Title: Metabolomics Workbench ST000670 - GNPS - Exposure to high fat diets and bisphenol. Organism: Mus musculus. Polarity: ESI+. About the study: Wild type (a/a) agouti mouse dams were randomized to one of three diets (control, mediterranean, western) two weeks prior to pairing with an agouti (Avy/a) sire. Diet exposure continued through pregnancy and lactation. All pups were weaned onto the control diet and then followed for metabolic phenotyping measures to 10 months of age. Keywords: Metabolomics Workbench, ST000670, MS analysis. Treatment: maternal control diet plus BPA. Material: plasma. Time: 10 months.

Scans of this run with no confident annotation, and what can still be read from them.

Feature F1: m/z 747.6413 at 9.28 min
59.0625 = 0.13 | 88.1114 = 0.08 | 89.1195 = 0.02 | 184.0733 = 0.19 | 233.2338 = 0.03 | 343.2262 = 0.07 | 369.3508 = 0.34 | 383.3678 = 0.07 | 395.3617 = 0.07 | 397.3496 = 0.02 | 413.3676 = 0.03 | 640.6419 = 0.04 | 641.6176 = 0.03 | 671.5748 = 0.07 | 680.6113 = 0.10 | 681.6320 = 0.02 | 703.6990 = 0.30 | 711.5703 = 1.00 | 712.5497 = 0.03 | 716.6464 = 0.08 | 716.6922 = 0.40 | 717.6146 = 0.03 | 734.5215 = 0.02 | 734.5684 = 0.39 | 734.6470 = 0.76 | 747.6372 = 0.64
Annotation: Ion formula C49H83N2O3+; adduct and structure open. This ion alone may not settle the call. Some main peaks are unassigned, so the spectrum may be mixed.

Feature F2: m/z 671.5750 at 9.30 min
135.1159 = 0.03 | 147.1157 = 0.04 = C11H15+ | 161.1310 = 0.04 | 175.1472 = 0.03 | 219.2102 = 0.02 | 243.2097 = 0.03 | 259.2413 = 0.02 | 287.2731 = 0.02 | 303.2306 = 0.07 = C20H31O2+ | 359.3460 = 0.04 | 367.3348 = 0.14 = C27H43+ | 369.3514 = 1.00 = C27H45+ | 370.3510 = 0.02 | 639.6257 = 0.17 | 671.5747 = 0.67 = C47H75O2+ precursor
Annotation: Probably CE 20:5, C47H74O2, as [M+H]+.

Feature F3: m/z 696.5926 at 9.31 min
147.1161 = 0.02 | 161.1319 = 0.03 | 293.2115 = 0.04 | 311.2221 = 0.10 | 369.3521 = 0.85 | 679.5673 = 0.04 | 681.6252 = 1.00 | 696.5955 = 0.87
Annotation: Ion formula probably C45H78NO4+. This scan alone may not settle the call.

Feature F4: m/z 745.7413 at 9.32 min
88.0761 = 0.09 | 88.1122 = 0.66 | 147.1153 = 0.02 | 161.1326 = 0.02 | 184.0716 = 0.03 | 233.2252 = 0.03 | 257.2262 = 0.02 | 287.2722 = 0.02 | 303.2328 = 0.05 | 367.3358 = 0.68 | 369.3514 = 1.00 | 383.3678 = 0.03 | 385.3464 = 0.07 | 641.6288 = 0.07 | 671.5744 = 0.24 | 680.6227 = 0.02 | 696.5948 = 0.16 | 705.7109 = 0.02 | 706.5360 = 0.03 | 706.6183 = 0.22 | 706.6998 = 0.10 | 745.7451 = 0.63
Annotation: Fragments with one fitting formula: 88.1122 C5H14N+, 88.0761 C4H10NO+.

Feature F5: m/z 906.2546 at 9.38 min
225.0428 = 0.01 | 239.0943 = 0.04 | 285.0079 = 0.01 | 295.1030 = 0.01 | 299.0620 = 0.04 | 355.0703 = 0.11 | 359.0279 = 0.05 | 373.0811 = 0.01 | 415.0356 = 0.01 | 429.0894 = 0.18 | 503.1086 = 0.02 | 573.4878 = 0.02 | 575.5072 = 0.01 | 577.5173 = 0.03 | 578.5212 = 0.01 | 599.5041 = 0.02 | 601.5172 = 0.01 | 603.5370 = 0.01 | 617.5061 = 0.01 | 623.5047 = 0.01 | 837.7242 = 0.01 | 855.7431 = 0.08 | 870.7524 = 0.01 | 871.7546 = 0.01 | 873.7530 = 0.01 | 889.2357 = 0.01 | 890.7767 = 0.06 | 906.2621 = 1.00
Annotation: Reads as siloxane background ion. This scan alone may not settle the call.

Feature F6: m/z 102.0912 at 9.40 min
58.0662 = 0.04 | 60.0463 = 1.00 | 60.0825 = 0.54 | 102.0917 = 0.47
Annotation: Ion formula probably C5H12NO+.

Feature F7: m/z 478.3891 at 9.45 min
88.1129 = 1.00 = C5H14N+ | 149.0233 = 0.04 = C8H5O3+ | 301.1465 = 0.03 | 391.2821 = 0.02 | 413.2676 = 0.35 | 478.3925 = 0.31 = C29H52NO4+ precursor
Annotation: Ion formula probably C29H52NO4+. This spectrum alone may not be enough to confirm it.

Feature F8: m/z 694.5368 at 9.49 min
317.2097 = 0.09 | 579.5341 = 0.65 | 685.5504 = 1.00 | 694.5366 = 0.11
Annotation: Ion formula probably C37H77NO8P+. Some main peaks are unassigned, so the spectrum may be mixed.

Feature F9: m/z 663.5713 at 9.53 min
135.1176 = 0.03 | 147.1151 = 0.03 | 149.1306 = 0.02 | 161.1326 = 0.05 = C12H17+ | 175.1475 = 0.03 | 179.1435 = 0.04 | 215.1777 = 0.02 | 219.2111 = 0.02 | 243.2093 = 0.02 | 273.2551 = 0.02 | 277.2150 = 0.12 = C18H29O2+ | 295.2261 = 0.27 = C18H31O3+ | 369.3492 = 1.00 = C27H45+ | 445.3684 = 0.05 = C29H49O3+ | 495.2620 = 0.03 | 663.5684 = 0.25 = C45H75O3+ precursor
Annotation: C45H75O3+; most likely C45H74O3 as [M+H]+. No structure assigned.
Chance of each structure for C45H74O3 [M+H]+: CCCCCc1oc(CCCCCCC(=O)OC2CCC3(C)C(=CCC4C3CCC3(C)C(C(C)CCCC(C)C)CCC43)C2)c(C)c1C: 0.14; none of these: 0.86

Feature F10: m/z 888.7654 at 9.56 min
184.0727 = 0.07 = C9H12O4+• | 277.2158 = 0.03 = C18H29O2+ | 337.2744 = 0.05 = C21H37O3+ | 567.4432 = 0.10 | 569.4605 = 0.03 | 573.4909 = 0.03 = C37H65O4+ | 575.5028 = 0.32 = C37H67O4+ | 577.5162 = 0.09 = C37H69O4+ | 589.4815 = 0.09 = C37H65O5+ | 591.4437 = 0.02 | 591.4977 = 0.21 = C37H67O5+ | 597.4887 = 0.05 | 599.5018 = 0.07 = C39H67O4+ | 601.5183 = 0.11 = C39H69O4+ | 603.5294 = 0.03 | 615.4988 = 0.36 = C39H67O5+ | 617.5103 = 0.03 = C39H69O5+ | 623.5007 = 0.15 | 675.5361 = 0.02 | 787.6086 = 0.04 | 814.6287 = 0.04 | 814.6915 = 0.06 = C51H92NO6+ (C4H10O lost) | 853.7263 = 0.09 = C55H97O6+ (H2O + NH3 lost) | 858.5950 = 0.25 | 858.7299 = 0.57 = C54H98O7+• | 871.6786 = 0.13 | 871.7397 = 0.27 = C55H99O7+ (NH3 lost) | 888.7609 = 1.00 = C55H102NO7+ precursor
Annotation: C55H102NO7+; most likely C55H98O7 as [M+NH4]+. No structure assigned. Class: Glycerolipids.

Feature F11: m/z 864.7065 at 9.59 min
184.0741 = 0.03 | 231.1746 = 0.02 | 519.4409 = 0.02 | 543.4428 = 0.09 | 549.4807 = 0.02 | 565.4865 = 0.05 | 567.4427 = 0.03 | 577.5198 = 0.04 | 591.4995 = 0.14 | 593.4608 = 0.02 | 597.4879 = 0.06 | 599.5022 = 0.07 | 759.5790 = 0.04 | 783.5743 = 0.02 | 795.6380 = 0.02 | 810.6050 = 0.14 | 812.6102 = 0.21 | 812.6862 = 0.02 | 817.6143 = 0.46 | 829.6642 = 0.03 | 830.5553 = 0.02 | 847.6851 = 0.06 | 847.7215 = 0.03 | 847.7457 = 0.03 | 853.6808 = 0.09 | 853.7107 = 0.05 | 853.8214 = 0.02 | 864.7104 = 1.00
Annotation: Ion formula probably C55H94NO6+.

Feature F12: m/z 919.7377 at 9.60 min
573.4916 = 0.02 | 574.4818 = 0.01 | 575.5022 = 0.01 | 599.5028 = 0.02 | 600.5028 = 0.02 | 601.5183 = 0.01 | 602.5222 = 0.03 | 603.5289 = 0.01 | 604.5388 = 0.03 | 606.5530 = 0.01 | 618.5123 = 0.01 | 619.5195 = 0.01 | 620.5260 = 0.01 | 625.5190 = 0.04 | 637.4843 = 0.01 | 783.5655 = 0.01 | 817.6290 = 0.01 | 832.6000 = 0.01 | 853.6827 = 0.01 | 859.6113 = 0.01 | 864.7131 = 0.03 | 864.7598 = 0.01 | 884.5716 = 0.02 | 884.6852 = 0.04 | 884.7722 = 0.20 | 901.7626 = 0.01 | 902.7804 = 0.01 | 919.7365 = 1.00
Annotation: Ion formula probably C57H100NaO7+. This ion alone may not settle the call.

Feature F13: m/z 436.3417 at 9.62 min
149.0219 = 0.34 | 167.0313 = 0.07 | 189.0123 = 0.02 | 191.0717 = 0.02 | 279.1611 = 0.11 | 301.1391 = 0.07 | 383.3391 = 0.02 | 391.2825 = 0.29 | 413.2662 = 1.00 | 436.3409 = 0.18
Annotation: Ion formula C26H46NO4+; adduct and structure open. This scan alone may not settle the call. Some main peaks are unassigned, so the spectrum may be mixed.

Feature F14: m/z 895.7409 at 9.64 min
569.4555 = 0.18 | 575.5024 = 0.09 | 576.5046 = 0.04 | 577.5194 = 0.72 | 578.5218 = 1.00 | 591.4351 = 0.05 | 591.4980 = 0.50 | 593.4573 = 0.05 = C37H62NaO4+ | 593.5081 = 0.04 = C35H70NaO5+ | 603.5353 = 0.31 | 604.5389 = 0.44 | 613.4866 = 0.06 = C39H65O5+ | 617.5146 = 0.39 | 623.5014 = 0.08 = C39H68NaO4+ | 639.4961 = 0.04 = C39H68NaO5+ | 645.4866 = 0.04 | 808.5883 = 0.12 | 836.6054 = 0.04 | 860.7767 = 0.28 | 873.6942 = 0.05 | 873.7503 = 0.20 | 878.7888 = 0.23 | 890.5870 = 0.05 | 890.7264 = 0.85 | 890.7792 = 0.83
Annotation: Ion formula probably C55H100NaO7+.

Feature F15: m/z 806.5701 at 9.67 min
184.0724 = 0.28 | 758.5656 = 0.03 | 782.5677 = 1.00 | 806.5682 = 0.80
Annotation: Ion formula C46H81NO8P+; adduct and structure open.

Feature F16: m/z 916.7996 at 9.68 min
184.0721 = 0.05 | 279.2292 = 0.03 | 337.2749 = 0.06 = C21H37O3+ | 339.2889 = 0.03 | 571.4720 = 0.12 = C37H63O4+ | 575.5042 = 0.05 = C37H67O4+ | 577.5175 = 0.20 = C37H69O4+ | 589.4780 = 0.03 | 595.4705 = 0.22 | 597.4852 = 0.17 | 599.5008 = 0.09 = C39H67O4+ | 601.5172 = 0.26 = C39H69O4+ | 603.5318 = 0.46 = C39H71O4+ | 615.4939 = 0.16 = C39H67O5+ | 617.5112 = 0.84 = C39H69O5+ | 619.4711 = 0.09 | 619.5272 = 0.30 = C39H71O5+ | 621.4877 = 0.10 | 623.5001 = 0.09 | 629.5449 = 0.03 | 651.5255 = 0.06 | 775.5146 = 0.03 | 782.5688 = 0.07 | 806.5651 = 0.21 | 834.5983 = 1.00 | 834.7076 = 0.12 = C55H94O5+• | 881.7598 = 0.12 = C57H101O6+ (H2O + NH3 lost) | 899.7679 = 0.59 = C57H103O7+ (NH3 lost)
Annotation: Ion formula C57H106NO7+; adduct and structure open. Class: Glycerolipids.

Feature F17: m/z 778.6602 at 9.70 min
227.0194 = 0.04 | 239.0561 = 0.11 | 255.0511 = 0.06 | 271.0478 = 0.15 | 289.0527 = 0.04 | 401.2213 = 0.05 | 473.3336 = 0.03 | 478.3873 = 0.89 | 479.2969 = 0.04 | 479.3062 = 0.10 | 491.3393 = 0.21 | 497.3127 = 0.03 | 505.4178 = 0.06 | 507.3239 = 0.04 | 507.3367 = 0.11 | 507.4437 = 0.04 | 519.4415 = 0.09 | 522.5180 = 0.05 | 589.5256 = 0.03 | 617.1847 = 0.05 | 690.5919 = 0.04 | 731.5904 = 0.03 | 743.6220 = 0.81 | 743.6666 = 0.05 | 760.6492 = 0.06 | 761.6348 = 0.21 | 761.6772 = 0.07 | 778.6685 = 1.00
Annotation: Losses from the precursor: NH3 to 761.6348, H2O + NH3 to 743.6220.

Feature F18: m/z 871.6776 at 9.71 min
184.0728 = 0.02 = C9H12O4+• | 339.2864 = 0.01 = C19H40NaO3+ | 549.4884 = 0.02 | 569.4575 = 0.01 | 573.4866 = 0.03 | 573.5193 = 0.01 = C36H70NaO3+ | 575.5041 = 0.07 | 599.4960 = 0.01 = C37H68NaO4+ | 601.5168 = 0.05 | 603.5331 = 0.02 | 621.4759 = 0.01 | 758.5811 = 0.01 | 759.5737 = 0.01 | 782.5553 = 0.01 | 783.5575 = 0.01 | 784.5890 = 0.01 | 790.6849 = 0.01 | 821.6629 = 0.15 | 823.6963 = 0.01 | 840.6489 = 0.01 | 840.7095 = 0.10 | 843.7220 = 0.01 | 860.5764 = 0.02 | 860.6089 = 0.03 | 860.6393 = 0.01 | 860.7243 = 0.16 | 868.8771 = 0.02 | 871.6788 = 1.00 = C55H92NaO6+ precursor
Annotation: Ion formula probably C55H92NaO6+.

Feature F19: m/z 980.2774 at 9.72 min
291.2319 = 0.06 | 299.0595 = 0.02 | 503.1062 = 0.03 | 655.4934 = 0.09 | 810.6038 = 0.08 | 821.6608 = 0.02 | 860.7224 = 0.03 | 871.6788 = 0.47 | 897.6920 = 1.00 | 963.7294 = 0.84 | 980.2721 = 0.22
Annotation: Reads as siloxane background ion. This scan alone may not settle the call.
